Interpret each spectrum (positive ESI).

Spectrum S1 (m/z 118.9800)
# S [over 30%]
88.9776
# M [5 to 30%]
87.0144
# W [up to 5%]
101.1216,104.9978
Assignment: Reads as inorganic or metal-containing ion. A better scan would help confirm this. (p = 0.78). Elutes at 830 s.

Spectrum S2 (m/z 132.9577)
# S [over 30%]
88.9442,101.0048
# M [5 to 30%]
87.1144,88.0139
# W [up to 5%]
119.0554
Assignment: Reads as inorganic or metal-containing ion. A better scan would help confirm this. (p = 0.77). Elutes at 829 s.

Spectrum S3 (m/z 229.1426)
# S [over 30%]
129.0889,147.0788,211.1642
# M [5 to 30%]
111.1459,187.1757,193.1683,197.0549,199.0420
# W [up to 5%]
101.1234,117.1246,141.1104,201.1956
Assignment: Best ion formula, uncertain: C12H21O4+. A better scan would help confirm this. Much of the strong signal is not assigned to this ion. Elutes at 834 s.

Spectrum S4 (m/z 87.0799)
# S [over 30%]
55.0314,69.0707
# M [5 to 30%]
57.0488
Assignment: Ion formula C5H11O+; adduct and structure open. A better scan would help confirm this. Much of the strong signal is not assigned to this ion. Elutes at 829 s.

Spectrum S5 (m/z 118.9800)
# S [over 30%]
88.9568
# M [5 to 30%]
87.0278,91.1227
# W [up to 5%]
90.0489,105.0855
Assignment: Reads as inorganic or metal-containing ion. A better scan would help confirm this. (p = 0.78). Elutes at 833 s.

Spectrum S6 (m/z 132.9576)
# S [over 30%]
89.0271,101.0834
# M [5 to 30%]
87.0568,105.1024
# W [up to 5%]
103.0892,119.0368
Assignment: Reads as inorganic or metal-containing ion. A better scan would help confirm this. (p = 0.72). Elutes at 834 s.

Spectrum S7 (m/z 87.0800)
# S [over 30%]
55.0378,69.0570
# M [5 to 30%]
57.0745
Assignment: Ion formula C5H11O+; adduct and structure open. A better scan would help confirm this. Much of the strong signal is not assigned to this ion. Elutes at 830 s.

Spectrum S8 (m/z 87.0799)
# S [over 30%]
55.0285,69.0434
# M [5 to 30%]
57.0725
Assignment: Ion formula C5H11O+; adduct and structure open. A better scan would help confirm this. Much of the strong signal is not assigned to this ion. Elutes at 831 s.

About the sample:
Organism or sample type: Homo sapiens
MS platform: LTQ Orbitrap Velos (Thermo Scientific)
Material: maternal plasma
Data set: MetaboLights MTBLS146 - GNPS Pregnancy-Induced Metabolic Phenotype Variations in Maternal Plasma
